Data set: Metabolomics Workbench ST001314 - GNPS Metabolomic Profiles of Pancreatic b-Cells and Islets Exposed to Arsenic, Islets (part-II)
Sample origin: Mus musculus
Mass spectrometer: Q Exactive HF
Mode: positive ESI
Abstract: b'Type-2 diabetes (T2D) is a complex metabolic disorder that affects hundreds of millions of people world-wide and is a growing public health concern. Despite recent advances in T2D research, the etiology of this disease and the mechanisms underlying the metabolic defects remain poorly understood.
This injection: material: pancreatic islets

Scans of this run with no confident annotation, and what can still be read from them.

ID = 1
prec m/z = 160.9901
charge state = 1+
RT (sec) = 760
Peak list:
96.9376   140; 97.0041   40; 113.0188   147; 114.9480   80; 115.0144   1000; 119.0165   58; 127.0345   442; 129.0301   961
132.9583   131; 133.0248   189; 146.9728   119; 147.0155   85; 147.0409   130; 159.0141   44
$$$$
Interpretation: Likely magnesium adduct ion: MgC7H5OS+.

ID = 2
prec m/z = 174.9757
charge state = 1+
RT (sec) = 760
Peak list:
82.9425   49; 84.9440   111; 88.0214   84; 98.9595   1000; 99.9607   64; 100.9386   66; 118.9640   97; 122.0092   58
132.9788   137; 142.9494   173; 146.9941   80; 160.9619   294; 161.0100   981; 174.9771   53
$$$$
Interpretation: Likely inorganic or metal-containing ion.

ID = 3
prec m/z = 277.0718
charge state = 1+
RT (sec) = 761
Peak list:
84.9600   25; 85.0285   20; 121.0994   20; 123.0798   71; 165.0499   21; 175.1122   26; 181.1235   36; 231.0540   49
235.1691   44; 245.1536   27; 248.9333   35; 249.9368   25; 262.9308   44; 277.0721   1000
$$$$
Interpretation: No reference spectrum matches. No formula scored well.
